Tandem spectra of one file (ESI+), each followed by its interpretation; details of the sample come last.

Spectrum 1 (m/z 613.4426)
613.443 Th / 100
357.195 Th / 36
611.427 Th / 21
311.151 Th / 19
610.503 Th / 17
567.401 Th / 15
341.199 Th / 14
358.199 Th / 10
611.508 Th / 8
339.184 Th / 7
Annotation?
Neutral losses: C2H6O to 567.401. tR 8.8 min.

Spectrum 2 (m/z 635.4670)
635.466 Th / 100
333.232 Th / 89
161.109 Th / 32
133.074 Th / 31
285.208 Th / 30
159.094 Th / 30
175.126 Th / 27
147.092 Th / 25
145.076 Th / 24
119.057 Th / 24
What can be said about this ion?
Not annotated. tR 8.9 min.

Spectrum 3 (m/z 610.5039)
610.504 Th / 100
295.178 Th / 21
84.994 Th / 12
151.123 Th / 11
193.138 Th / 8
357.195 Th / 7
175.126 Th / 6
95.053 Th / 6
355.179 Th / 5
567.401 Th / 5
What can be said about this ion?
By mass alone: 151.123 C9H15N2+. tR 9.0 min.

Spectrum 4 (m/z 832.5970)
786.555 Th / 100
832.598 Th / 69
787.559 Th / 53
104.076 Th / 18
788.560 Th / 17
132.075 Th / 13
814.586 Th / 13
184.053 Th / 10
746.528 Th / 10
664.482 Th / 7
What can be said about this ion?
Neutral losses: H2O to 814.586, C2H6O to 786.555. tR 9.0 min.

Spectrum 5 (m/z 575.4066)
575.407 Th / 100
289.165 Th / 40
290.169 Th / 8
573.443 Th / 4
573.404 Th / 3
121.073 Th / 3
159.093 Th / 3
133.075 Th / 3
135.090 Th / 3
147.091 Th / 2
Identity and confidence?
Not annotated. tR 9.1 min.

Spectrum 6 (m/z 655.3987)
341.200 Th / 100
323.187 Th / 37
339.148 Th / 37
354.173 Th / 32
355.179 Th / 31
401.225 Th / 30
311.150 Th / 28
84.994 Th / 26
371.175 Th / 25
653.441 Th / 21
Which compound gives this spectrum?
Ion formula probably C40H56NaO6+. This spectrum alone may not be enough to confirm it. Some main peaks are unassigned, so the spectrum may be mixed. tR 9.1 min.

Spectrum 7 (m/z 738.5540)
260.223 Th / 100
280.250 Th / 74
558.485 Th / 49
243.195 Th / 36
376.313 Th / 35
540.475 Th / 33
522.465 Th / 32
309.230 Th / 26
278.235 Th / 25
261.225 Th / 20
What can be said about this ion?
Not annotated. tR 9.2 min.

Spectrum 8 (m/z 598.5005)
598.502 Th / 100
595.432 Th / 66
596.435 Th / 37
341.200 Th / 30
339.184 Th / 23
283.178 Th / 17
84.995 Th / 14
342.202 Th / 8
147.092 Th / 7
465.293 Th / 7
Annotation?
Unknown. tR 9.2 min.

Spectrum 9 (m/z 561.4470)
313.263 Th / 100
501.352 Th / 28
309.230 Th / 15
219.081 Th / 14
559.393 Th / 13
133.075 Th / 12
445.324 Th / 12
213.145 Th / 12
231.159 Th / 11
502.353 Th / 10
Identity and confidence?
No annotation. tR 9.3 min.

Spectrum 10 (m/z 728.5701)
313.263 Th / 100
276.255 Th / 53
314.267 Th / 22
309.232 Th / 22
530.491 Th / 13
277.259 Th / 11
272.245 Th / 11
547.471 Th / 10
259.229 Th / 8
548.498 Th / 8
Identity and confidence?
Ion formula probably C41H78NO9+. This scan alone may not settle the call. tR 9.3 min.

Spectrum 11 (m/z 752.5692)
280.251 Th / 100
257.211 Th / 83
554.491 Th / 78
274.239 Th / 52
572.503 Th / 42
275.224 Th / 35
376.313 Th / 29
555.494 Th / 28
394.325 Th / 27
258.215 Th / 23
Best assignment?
Neutral losses: C6H12O6 to 572.503. tR 9.3 min.

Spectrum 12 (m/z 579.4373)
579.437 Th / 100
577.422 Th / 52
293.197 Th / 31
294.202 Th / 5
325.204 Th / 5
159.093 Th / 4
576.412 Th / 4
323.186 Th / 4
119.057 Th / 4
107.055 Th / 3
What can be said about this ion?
No annotation. tR 9.5 min.

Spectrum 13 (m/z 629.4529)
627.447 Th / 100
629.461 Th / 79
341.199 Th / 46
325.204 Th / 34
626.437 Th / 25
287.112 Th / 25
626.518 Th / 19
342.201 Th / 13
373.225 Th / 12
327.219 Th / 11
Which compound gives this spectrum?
No annotation. tR 9.6 min.

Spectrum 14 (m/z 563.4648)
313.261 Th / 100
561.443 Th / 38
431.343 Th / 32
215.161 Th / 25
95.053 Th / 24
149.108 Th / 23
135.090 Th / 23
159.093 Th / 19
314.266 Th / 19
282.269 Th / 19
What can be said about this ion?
By mass alone: 149.108 C9H13N2+. tR 9.6 min.

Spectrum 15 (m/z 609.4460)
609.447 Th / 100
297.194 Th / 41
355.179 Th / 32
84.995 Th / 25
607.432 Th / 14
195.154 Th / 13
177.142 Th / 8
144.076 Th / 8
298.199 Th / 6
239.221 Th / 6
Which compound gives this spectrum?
By mass alone: 144.076 C5H10N3O2+. tR 9.7 min.

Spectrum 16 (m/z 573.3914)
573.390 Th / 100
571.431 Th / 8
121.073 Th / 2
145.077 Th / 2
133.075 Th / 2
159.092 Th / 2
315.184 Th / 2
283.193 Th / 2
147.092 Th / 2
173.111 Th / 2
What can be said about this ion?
Unknown. tR 9.7 min.

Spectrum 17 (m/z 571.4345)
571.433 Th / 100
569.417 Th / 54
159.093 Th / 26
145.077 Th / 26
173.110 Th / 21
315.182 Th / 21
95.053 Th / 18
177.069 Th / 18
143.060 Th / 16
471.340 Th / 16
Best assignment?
Unknown. tR 9.7 min.

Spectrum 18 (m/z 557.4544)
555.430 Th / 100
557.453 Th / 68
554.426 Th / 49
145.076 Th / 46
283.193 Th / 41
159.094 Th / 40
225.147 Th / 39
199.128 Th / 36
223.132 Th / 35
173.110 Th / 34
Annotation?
Not annotated. tR 9.8 min.

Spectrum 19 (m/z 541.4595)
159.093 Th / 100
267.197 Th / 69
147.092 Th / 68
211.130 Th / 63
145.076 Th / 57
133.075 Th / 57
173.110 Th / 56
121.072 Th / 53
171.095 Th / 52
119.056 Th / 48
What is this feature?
No confident match or formula. tR 9.8 min.

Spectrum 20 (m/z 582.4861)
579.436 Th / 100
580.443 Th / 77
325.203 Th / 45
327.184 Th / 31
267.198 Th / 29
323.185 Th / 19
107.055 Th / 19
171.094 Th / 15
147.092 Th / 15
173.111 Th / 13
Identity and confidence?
Unknown. tR 9.8 min.

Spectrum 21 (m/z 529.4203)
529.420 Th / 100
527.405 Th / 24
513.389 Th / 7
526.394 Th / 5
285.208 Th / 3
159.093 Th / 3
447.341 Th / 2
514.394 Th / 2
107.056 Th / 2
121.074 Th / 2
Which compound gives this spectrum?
No annotation. tR 9.8 min.

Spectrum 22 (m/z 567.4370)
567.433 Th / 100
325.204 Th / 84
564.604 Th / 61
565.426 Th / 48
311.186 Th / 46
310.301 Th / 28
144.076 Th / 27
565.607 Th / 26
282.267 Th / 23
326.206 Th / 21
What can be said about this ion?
No annotation. tR 9.9 min.

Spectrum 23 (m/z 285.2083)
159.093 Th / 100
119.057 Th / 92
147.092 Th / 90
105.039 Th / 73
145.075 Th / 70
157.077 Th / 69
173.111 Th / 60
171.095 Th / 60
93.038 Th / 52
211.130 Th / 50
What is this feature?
Unknown. tR 9.9 min.

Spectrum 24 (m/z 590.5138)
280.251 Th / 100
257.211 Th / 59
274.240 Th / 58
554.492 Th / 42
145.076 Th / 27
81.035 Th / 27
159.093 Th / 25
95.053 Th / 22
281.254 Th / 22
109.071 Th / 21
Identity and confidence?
Neutral losses: 2 H2O to 554.492. tR 10.1 min.

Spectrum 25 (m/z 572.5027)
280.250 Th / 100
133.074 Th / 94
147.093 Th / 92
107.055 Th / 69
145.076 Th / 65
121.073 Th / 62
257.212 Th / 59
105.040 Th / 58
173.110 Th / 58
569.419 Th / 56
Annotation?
No confident match or formula. tR 10.1 min.

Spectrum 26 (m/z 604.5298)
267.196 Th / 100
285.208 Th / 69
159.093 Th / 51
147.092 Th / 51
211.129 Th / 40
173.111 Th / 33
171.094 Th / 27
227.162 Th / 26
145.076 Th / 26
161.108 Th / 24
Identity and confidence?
Unknown. tR 10.1 min.

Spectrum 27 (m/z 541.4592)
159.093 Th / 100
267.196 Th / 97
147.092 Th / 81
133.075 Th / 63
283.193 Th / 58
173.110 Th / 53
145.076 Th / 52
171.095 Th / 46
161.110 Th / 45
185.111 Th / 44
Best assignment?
Not annotated. tR 10.2 min.

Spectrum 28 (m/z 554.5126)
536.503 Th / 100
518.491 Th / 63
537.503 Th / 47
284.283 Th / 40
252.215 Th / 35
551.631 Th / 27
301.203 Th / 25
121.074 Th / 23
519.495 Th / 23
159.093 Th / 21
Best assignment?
Neutral losses: 2 H2O to 518.491. tR 10.2 min.

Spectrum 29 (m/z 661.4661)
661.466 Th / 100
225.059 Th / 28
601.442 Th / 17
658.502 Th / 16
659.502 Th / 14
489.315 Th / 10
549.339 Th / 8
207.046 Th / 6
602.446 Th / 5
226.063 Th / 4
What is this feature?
Ion formula probably C37H66NaO8+. tR 10.2 min.

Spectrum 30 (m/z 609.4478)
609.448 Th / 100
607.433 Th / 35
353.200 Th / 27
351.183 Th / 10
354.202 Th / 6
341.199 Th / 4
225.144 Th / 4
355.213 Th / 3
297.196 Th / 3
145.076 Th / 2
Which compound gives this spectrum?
Unassigned. tR 10.4 min.

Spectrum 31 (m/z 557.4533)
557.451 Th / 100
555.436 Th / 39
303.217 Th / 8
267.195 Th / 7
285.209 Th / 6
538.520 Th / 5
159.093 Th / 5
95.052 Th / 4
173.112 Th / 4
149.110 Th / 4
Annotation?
Tentative formulas, best first: C31H61N2O6+ (52% of fragment height). Under C31H61N2O6+: assigned ions: 303.217 C16H31O5+, 267.195 C16H27O3+. tR 10.4 min.

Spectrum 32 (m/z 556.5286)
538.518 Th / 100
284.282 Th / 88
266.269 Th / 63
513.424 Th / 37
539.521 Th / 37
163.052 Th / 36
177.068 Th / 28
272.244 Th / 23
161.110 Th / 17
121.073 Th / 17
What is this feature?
Neutral losses: H2O to 538.518. tR 10.5 min.

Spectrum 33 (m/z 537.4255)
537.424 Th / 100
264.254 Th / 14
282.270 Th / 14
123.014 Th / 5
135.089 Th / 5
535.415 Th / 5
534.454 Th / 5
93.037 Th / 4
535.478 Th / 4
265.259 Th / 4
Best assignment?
Unknown. tR 10.7 min.

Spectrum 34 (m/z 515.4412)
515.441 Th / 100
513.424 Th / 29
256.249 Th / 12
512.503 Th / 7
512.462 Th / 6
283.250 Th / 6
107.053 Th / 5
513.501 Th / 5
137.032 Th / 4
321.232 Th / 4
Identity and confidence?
No confident match or formula. tR 10.7 min.

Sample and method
Sample origin: Sarcophyton glaucum
MS platform: maXis
Study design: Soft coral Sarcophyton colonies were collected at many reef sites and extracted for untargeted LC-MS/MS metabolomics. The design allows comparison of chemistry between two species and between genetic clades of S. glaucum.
This injection: material: soft coral tissue, dried; method: C18 reverse phase, ESI positive, maXis; genotype: clade D; latitude and longitude as deposited: 7.27 N, 134.53 E; extract: dichloromethane-methanol (1:1)
Project: Sarcophyton coral samples from Palau
Keywords: coral
